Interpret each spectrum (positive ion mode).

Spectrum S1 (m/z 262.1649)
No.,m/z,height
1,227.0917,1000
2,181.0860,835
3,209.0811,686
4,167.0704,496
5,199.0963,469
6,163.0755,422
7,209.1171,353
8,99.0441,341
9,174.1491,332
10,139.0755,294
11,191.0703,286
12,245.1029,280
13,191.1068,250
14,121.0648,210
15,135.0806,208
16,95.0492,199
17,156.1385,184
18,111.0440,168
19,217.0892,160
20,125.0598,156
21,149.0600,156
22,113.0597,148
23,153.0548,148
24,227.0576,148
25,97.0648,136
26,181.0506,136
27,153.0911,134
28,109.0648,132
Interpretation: Composition C12H24NO5+; not identified further. A better scan would help confirm this. RT = 107 s.
Fragment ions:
- 209.1171: C12H17O3+ loss of 2 H2O + NH3
- 199.0963: C10H15O4+ loss of C2H9NO
- 191.1068: C12H15O2+ loss of H9NO3
- 181.0860: C10H13O3+ loss of C2H11NO2
- 174.1491: C9H20NO2+ loss of C3H4O3
- 167.0704: C9H11O3+ loss of C3H13NO2
- 163.0755: C10H11O2+ loss of C2H13NO3
- 156.1385: C9H18NO+
- 153.0911: C9H13O2+
- 149.0600: C9H9O2+
- 139.0755: C8H11O2+
- 125.0598: C7H9O2+
- 121.0648: C8H9O+
- 113.0597: C6H9O2+
- 111.0440: C6H7O2+
- 109.0648: C7H9O+
- 99.0441: C5H7O2+
- 97.0648: C6H9O+
- 95.0492: C6H7O+

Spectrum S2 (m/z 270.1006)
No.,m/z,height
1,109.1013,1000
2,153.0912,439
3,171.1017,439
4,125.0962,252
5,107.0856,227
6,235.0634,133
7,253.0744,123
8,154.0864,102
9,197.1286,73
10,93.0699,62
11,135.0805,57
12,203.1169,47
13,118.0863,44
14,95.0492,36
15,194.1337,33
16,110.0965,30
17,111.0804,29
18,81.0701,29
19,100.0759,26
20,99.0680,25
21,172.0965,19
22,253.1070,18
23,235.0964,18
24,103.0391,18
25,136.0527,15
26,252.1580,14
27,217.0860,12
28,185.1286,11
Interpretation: Neutral losses: NH3 to 253.0744, H2O + NH3 to 235.0634. By mass alone: 154.0864 C8H12NO2+, 153.0912 C9H13O2+, 125.0962 C8H13O+, 109.1013 C8H13+, 107.0856 C8H11+, 93.0699 C7H9+. Tentative formulas, best first: C9H20NO6S+ 0.48. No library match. RT = 111 s

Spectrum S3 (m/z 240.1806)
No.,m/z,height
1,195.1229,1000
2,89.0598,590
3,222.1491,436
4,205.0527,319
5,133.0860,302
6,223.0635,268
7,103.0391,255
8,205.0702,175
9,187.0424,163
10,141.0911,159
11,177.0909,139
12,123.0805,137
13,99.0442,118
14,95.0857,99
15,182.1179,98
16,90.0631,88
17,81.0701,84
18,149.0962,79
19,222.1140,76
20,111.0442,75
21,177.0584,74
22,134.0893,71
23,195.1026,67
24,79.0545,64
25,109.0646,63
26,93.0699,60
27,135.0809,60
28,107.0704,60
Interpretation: Ion C10H26NO5+, likely [M+NH4]+ of C10H22O5; structure open. RT = 113 s.
Fragment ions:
- 195.1229: C8H19O5+ loss of C2H7N
- 141.0911: C8H13O2+ loss of C2H13NO3
- 111.0442: C6H7O2+
- 109.0646: C7H9O+
- 107.0704: C4H11O3+
- 103.0391: C4H7O3+
- 99.0442: C5H7O2+
- 95.0857: C7H11+
- 93.0699: C7H9+
- 89.0598: C4H9O2+
- 81.0701: C6H9+
- 79.0545: C6H7+

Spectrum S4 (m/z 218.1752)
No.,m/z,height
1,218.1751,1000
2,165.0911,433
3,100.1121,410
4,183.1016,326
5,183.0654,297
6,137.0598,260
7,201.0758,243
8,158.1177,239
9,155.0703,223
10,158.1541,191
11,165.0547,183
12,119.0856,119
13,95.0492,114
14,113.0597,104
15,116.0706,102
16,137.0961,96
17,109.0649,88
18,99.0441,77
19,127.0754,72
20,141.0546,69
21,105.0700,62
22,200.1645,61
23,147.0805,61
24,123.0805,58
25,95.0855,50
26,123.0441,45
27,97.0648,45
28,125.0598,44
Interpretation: Ion C11H24NO3+, likely [M+H]+ of C11H23NO3; structure open. RT = 113 s

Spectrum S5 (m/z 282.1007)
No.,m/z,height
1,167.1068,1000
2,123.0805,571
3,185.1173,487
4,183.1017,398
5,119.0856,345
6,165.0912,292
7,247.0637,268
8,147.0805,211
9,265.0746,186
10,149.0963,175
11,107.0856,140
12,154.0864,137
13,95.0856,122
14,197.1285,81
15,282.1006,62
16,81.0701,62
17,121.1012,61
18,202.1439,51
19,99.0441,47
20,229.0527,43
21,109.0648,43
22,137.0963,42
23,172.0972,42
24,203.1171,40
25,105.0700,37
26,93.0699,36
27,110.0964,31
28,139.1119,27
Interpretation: Ion C10H20NO6S+, likely [M+NH4]+ of C10H16O6S; structure open. RT = 115 s.
Fragment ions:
- 282.1006: C10H20NO6S+ precursor
- 265.0746: C10H17O6S+ loss of NH3
- 247.0637: C10H15O5S+ loss of H2O + NH3
- 229.0527: C10H13O4S+ loss of 2 H2O + NH3
- 202.1439: C10H20NO3+ loss of SO3
- 185.1173: C10H17O3+ loss of H3NO3S
- 183.1017: C10H15O3+ loss of H5NO3S
- 172.0972: C8H14NO3+
- 154.0864: C8H12NO2+
- 147.0805: C10H11O+
- 137.0963: C9H13O+
- 119.0856: C9H11+
- 109.0648: C7H9O+
- 107.0856: C8H11+
- 99.0441: C5H7O2+
- 95.0856: C7H11+
- 81.0701: C6H9+

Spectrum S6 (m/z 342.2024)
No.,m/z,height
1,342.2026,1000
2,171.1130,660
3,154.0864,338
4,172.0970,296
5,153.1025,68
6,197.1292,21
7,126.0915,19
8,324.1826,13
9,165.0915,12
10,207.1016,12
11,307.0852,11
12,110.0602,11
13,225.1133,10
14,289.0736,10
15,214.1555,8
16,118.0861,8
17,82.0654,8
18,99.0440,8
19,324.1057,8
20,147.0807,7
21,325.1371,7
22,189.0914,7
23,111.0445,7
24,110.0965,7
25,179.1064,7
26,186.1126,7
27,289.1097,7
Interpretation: Tentative composition C16H28N3O5+. RT = 118 s.
Fragment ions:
- 342.2026: C16H28N3O5+ precursor
- 172.0970: C8H14NO3+
- 171.1130: C8H15N2O2+
- 154.0864: C8H12NO2+
- 153.1025: C8H13N2O+

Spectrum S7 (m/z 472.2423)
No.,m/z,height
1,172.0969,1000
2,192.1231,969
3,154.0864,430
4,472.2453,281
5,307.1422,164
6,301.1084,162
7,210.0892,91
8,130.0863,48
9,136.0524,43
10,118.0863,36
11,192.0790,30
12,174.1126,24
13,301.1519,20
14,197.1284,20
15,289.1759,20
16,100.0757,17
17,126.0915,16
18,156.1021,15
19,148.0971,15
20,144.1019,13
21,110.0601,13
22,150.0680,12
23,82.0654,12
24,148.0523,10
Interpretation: By mass alone: 172.0969 C8H14NO3+, 154.0864 C8H12NO2+. Formula: undetermined. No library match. RT = 119 s

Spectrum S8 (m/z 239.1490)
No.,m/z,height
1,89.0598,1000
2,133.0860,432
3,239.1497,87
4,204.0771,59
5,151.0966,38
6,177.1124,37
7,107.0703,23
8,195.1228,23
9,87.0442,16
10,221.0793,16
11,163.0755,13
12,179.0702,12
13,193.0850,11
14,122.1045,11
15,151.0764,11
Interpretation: [M+H]+ of C10H22O6, probably pentaethylene glycol, OCCOCCOCCOCCOCCO. RT = 125 s.
Possible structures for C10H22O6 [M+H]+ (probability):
- pentaethylene glycol, OCCOCCOCCOCCOCCO: 0.90
- something else: 0.10
Fragment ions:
- 239.1497: C10H23O6+ precursor
- 89.0598: C4H9O2+ (*CCOCCO)

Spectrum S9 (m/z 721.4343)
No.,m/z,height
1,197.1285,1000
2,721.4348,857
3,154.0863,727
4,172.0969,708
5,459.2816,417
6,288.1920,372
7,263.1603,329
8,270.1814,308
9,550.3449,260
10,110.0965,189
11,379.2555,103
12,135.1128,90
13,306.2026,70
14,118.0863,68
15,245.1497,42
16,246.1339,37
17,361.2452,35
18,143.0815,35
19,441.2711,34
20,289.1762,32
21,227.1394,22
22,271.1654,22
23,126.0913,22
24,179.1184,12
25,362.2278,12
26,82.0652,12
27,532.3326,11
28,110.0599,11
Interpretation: Tentative formulas, best first: C32H61N6O12+ 0.57. If right, neutral C32H60N6O12, [M+H]+. If C32H61N6O12+: fragment formulas: 550.3449 C24H48N5O9+, 379.2555 C16H35N4O6+, 306.2026 C13H28N3O5+, 288.1920 C13H26N3O4+, 270.1814 C13H24N3O3+, 263.1603 C11H23N2O5+, 245.1497 C11H21N2O4+, 197.1285 C10H17N2O2+, 172.0969 C8H14NO3+, 154.0863 C8H12NO2+, 135.1128 C5H15N2O2+, 118.0863 C5H12NO2+, 110.0965 C7H12N+. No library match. RT = 126 s

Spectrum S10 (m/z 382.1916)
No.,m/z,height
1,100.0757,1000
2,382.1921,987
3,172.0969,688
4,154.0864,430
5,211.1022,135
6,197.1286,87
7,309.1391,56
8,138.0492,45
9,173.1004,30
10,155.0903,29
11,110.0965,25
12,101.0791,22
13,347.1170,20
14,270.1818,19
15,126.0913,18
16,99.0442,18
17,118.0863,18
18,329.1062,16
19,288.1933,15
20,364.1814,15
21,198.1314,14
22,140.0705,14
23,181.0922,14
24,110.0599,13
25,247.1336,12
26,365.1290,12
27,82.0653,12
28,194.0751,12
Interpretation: By mass alone: 172.0969 C8H14NO3+, 154.0864 C8H12NO2+, 100.0757 C5H10NO+. Formula: undetermined. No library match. RT = 128 s

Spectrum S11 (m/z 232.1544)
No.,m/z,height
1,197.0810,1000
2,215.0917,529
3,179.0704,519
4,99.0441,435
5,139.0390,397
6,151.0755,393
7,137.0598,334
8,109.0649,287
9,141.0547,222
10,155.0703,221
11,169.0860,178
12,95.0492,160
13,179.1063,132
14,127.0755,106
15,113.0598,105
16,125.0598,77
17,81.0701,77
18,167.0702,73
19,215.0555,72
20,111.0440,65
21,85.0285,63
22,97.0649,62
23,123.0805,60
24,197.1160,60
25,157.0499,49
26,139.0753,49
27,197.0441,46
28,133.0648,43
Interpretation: Ion C11H22NO4+, likely [M+NH4]+ of C11H18O4; structure open. Much of the strong signal is not assigned to this ion. RT = 129 s

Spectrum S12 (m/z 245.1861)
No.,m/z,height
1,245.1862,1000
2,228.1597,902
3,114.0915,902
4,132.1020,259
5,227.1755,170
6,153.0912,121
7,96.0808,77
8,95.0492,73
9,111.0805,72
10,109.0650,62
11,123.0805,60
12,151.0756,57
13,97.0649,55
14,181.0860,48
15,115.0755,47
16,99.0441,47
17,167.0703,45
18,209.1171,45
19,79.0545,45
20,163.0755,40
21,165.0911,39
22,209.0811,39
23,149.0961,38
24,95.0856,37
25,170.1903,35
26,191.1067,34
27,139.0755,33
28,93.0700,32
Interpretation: [M+H]+ of C12H24N2O3, probably N-(6-aminohexanoyl)-6-aminohexanoic acid, NCCCCCC(=O)NCCCCCC(=O)O. Likely class: Fatty Acyls. RT = 129 s.
Possible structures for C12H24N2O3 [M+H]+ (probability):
- N-(6-aminohexanoyl)-6-aminohexanoic acid, NCCCCCC(=O)NCCCCCC(=O)O: 0.71
- something else: 0.29
Fragment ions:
- 245.1862: C12H25N2O3+ precursor
- 228.1597: C12H22NO3+ loss of NH3
- 227.1755: C12H23N2O2+ loss of H2O
- 153.0912: C9H13O2+ loss of C3H12N2O
- 132.1020: C6H14NO2+ (*NCCCCCC(=O)O)
- 115.0755: C6H11O2+ (*CCCCCC(=O)O)
- 114.0915: C6H12NO+ (*C(=O)CCCCCN)
- 111.0805: C7H11O+
- 109.0650: C7H9O+
- 99.0441: C5H7O2+
- 97.0649: C6H9O+
- 96.0808: C6H10N+
- 95.0856: C7H11+
- 95.0492: C6H7O+
- 79.0545: C6H7+

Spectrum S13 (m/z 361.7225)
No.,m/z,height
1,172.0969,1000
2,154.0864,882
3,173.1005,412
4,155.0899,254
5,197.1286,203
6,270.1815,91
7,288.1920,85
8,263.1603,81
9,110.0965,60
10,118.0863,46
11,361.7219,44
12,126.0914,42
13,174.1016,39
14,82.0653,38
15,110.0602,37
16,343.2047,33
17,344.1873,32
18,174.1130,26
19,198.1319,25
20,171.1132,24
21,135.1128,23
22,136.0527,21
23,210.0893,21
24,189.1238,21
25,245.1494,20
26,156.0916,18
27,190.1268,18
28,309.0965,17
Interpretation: By mass alone: 154.0864 C8H12NO2+, 110.0965 C7H12N+. Formula: undetermined. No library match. RT = 131 s

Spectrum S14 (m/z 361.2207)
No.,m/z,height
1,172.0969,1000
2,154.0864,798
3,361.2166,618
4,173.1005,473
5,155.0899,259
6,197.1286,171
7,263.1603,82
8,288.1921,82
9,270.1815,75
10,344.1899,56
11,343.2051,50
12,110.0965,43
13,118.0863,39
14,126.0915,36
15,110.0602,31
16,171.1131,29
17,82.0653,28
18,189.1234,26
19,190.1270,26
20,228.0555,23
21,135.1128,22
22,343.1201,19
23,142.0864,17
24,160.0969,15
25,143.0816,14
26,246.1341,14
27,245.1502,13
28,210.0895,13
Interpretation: By mass alone: 172.0969 C8H14NO3+, 154.0864 C8H12NO2+. Formula: undetermined. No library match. RT = 131 s

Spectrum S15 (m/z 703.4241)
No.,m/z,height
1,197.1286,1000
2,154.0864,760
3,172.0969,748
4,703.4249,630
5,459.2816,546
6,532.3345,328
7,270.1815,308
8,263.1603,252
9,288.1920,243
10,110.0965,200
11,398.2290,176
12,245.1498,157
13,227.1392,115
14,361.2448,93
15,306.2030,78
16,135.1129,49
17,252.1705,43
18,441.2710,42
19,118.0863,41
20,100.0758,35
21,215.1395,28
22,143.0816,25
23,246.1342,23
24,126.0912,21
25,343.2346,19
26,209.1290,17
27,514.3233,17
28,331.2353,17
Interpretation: By mass alone: 172.0969 C8H14NO3+, 154.0864 C8H12NO2+, 110.0965 C7H12N+. Formula: undetermined. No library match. RT = 131 s

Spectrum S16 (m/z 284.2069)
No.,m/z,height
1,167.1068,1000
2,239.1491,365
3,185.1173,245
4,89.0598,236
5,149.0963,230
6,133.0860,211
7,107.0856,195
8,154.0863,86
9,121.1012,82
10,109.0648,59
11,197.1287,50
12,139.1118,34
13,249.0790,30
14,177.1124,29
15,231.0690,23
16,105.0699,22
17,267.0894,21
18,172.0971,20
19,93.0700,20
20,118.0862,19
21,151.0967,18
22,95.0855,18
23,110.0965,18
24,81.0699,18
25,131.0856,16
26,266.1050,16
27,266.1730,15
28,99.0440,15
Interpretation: Ion C12H30NO6+, likely [M+NH4]+ of C12H26O6; structure open. RT = 134 s.
Fragment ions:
- 239.1491: C10H23O6+ loss of C2H7N
- 185.1173: C10H17O3+ loss of C2H13NO3
- 167.1068: C10H15O2+
- 154.0863: C8H12NO2+
- 109.0648: C7H9O+
- 107.0856: C8H11+
- 89.0598: C4H9O2+

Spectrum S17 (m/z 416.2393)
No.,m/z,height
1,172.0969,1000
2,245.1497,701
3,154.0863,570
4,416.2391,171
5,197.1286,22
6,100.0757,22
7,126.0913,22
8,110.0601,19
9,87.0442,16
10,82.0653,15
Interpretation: Tentative formulas, best first: C19H34N3O7+ 0.87. If right, neutral C19H33N3O7, [M+H]+. If C19H34N3O7+: main product ions: 245.1497 C11H21N2O4+, 172.0969 C8H14NO3+, 154.0863 C8H12NO2+. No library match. RT = 137 s

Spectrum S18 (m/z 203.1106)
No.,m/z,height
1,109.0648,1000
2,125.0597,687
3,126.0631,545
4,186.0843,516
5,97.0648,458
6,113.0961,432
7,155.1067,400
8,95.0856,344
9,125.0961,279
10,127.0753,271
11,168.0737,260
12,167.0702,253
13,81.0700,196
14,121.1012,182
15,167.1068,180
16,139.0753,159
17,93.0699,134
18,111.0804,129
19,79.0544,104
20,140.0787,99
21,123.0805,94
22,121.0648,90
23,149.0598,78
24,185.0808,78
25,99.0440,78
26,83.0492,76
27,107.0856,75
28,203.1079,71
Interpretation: Ion C9H16NO4+, likely [M+NH4]+ of C9H12O4; structure open. What was isolated is the M+1 isotope of that ion. RT = 138 s

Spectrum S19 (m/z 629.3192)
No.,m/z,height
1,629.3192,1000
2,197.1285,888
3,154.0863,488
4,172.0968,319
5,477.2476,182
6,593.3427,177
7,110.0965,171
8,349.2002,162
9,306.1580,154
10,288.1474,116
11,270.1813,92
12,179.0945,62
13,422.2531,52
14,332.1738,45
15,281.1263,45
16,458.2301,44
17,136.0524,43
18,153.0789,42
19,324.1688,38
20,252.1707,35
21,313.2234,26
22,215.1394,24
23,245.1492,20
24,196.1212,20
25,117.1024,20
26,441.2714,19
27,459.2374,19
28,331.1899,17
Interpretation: Neutral losses: HCl to 593.3427. By mass alone: 172.0968 C8H14NO3+, 154.0863 C8H12NO2+, 110.0965 C7H12N+. Tentative formulas, best first: C32H45N4O9+ 0.14. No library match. RT = 138 s

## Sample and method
Source given for the study: environmental samples
Mass spectrometer: Q Exactive
Study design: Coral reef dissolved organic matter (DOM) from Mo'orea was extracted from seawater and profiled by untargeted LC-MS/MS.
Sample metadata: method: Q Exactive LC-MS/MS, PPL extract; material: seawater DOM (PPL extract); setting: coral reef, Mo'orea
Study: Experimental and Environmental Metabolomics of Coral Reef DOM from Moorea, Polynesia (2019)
Tags: Dissolved organic matter, DOM, Marine metabolomics, Coral reef
MassIVE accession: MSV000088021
